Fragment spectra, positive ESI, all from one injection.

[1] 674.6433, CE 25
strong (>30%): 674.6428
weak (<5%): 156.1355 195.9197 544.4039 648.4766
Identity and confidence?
The ion is C42H85NNaO3+. This ion alone may not settle the call. RT 14.5 min.

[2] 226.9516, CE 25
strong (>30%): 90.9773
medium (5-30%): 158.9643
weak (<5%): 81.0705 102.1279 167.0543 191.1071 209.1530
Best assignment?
Likely salt cluster ion: C3HO4F3Na3+. (p = 0.97). RT 14.5 min.

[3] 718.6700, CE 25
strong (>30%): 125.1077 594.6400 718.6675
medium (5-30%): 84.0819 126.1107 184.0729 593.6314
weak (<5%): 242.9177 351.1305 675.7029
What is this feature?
Tentative composition C44H89NNaO4+. This ion alone may not settle the call. RT 14.5 min.

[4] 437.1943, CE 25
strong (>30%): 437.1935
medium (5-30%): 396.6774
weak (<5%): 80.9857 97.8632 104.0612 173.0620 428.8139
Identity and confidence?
Tentative composition C24H30NaO6+. This scan alone may not settle the call. RT 14.5 min.

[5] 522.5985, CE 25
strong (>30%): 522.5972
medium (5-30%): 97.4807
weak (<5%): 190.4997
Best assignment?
Tentative composition C36H76N+. This scan alone may not settle the call. RT 14.5 min.

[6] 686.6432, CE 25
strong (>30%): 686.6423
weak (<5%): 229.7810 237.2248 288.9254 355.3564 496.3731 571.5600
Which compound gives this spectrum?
The ion is C43H85NNaO3+. This ion alone may not settle the call. RT 14.5 min.

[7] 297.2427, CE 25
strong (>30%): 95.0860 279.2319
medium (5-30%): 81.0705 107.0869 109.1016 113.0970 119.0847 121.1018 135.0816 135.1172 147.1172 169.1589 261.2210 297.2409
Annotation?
The ion is C18H33O3+. (p = 1.00). RT 14.5 min.
Fragment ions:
- 81.0705 C6H9+
- 95.0860 C7H11+
- 107.0869 C8H11+ loss of C10H22O3
- 109.1016 C8H13+ loss of C10H20O3
- 113.0970 C7H13O+ loss of C11H20O2
- 121.1018 C9H13+ loss of C9H20O3
- 135.0816 C9H11O+ loss of C9H22O2
- 135.1172 C10H15+ loss of C8H18O3
- 147.1172 C11H15+ loss of C7H18O3
- 169.1589 C11H21O+ loss of C7H12O2
- 297.2409 C18H33O3+ precursor

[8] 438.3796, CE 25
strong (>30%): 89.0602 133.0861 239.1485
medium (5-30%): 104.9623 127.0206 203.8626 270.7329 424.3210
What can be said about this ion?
Tentative composition C23H52NO6+. This scan alone may not settle the call. RT 14.5 min.

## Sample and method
Mass spectrometer: Thermo Q Exactive Orbitrap
Method: positive ion mode
Run type: pooled QC
This injection: chromatography: Reversed phase; ACQUITY UPLC CSH C18 (150 x 2.1mm,1.7um); sample source: Renal cancer cells (RCC4) Factor Value[Ion; material: Renal cancer cells (RCC4)
Study: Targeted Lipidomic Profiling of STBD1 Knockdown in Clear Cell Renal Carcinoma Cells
